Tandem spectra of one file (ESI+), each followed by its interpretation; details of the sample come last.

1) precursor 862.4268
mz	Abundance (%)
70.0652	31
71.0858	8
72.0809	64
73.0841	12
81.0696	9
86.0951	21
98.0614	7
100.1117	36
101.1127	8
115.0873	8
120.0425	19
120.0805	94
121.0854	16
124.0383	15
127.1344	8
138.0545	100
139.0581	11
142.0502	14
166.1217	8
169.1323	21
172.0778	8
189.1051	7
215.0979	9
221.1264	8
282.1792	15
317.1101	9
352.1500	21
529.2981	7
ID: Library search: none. No formula scored well. Low-mass fragments fit 142.0502 C6H8NO3+, 120.0805 C8H10N+, 115.0873 C5H11N2O+, 100.1117 C6H14N+, 81.0696 C6H9+, 72.0809 C4H10N+, 71.0858 C5H11+, 70.0652 C4H8N+. tR 8.4 min.

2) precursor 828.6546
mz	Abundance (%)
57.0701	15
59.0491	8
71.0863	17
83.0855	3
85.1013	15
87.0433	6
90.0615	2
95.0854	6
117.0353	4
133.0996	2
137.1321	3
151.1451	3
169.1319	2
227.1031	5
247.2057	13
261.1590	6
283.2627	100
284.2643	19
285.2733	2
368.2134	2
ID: [M+NH4]+ of C47H86O10; a weak lead is CCCCCCCCCCCCCCCC(=O)OCCOCCOCCOCCOCCOCCOCCOCCOc1ccc(CCCCCCCCC)cc1 or something close to it. tR 11.4 min.
Structure candidates for C47H86O10 [M+NH4]+, most likely first: CCCCCCCCCCCCCCCC(=O)OCCOCCOCCOCCOCCOCCOCCOCCOc1ccc(CCCCCCCCC)cc1, p=0.56; other, p=0.44
Peaks: 57.0701 = C4H9+; 59.0491 = C3H7O+; 71.0863 = C5H11+; 85.1013 = C6H13+; 87.0433 = C4H7O2+; 95.0854 = C7H11+; 247.2057 = C17H27O+; 283.2627 = C18H35O2+

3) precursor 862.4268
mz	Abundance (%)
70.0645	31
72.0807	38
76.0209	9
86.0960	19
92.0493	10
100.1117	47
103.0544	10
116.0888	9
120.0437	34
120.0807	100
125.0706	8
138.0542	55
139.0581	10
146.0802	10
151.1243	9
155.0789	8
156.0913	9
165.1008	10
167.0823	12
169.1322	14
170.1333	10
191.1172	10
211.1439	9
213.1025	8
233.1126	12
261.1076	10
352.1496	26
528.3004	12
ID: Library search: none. No formula scored well. Low-mass fragments fit 146.0802 C6H12NO3+, 120.0807 C8H10N+, 103.0544 C8H7+, 100.1117 C6H14N+, 92.0493 C6H6N+, 86.0960 C5H12N+, 72.0807 C4H10N+, 70.0645 C4H8N+. tR 7.9 min.

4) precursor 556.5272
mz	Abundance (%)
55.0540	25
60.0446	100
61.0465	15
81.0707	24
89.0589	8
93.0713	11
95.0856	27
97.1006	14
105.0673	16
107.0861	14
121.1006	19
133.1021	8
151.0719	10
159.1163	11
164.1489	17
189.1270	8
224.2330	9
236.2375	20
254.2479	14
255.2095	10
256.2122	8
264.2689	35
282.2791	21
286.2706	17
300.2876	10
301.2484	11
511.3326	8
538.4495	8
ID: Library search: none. Formula candidates: C34H70NO4+, score 0.19. Low-mass fragments fit 159.1163 C12H15+, 121.1006 C9H13+, 107.0861 C8H11+, 97.1006 C7H13+, 95.0856 C7H11+, 89.0589 C4H9O2+, 81.0707 C6H9+, 60.0446 C2H6NO+, 55.0540 C4H7+. tR 10.8 min.

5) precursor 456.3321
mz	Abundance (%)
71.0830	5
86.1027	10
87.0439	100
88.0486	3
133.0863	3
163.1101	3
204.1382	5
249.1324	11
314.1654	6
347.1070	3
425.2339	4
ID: Tentative composition C25H46NO6+. tR 6.1 min.
Peaks: 87.0439 = C4H7O2+; 204.1382 = C13H18NO+; 249.1324 = C11H21O6+

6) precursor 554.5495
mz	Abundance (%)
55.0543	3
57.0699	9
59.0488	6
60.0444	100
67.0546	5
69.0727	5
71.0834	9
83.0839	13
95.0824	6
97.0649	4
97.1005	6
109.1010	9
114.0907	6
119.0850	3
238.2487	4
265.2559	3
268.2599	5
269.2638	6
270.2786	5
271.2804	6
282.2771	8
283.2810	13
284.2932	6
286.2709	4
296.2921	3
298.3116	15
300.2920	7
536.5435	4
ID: Tentative composition C35H72NO3+. tR 8.8 min.
Peaks: 57.0699 = C4H9+; 59.0488 = C3H7O+; 60.0444 = C2H6NO+; 67.0546 = C5H7+; 97.1005 = C7H13+; 109.1010 = C8H13+; 114.0907 = C6H12NO+; 270.2786 = C17H36NO+; 284.2932 = C18H38NO+; 298.3116 = C19H40NO+

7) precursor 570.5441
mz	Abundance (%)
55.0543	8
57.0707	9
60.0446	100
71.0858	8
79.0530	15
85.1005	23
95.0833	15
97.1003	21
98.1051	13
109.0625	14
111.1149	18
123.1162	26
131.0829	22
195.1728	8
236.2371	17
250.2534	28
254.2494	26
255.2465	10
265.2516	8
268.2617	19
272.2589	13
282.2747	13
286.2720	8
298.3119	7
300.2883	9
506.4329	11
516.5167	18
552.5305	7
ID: A weak lead: Cer 35:0;O3, C35H71NO4, [M+H]+. tR 11.4 min.
Peaks: 55.0543 = C4H7+; 57.0707 = C4H9+; 60.0446 = C2H6NO+; 71.0858 = C5H11+; 85.1005 = C6H13+; 97.1003 = C7H13+; 123.1162 = C9H15+; 236.2371 = C16H30N+; 250.2534 = C17H32N+; 265.2516 = C18H33O+; 272.2589 = C16H34NO2+; 298.3119 = C19H40NO+; 300.2883 = C18H38NO2+

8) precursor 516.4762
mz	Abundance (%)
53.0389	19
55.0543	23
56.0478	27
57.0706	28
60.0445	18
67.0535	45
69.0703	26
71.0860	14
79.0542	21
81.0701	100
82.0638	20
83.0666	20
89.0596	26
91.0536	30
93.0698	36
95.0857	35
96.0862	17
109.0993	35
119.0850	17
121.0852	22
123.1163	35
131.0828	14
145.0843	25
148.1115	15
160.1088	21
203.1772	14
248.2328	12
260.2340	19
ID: Tentative composition C34H62NO2+. A better scan would help confirm this. tR 10.3 min.
Peaks: 53.0389 = C4H5+; 55.0543 = C4H7+; 57.0706 = C4H9+; 60.0445 = C2H6NO+; 67.0535 = C5H7+; 69.0703 = C5H9+; 71.0860 = C5H11+; 79.0542 = C6H7+; 81.0701 = C6H9+; 91.0536 = C7H7+; 93.0698 = C7H9+; 95.0857 = C7H11+; 119.0850 = C9H11+; 123.1163 = C9H15+; 148.1115 = C10H14N+

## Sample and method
Organism: Tunicata
Mass spectrometer: 6545 Q-TOF LC/MS
Preparation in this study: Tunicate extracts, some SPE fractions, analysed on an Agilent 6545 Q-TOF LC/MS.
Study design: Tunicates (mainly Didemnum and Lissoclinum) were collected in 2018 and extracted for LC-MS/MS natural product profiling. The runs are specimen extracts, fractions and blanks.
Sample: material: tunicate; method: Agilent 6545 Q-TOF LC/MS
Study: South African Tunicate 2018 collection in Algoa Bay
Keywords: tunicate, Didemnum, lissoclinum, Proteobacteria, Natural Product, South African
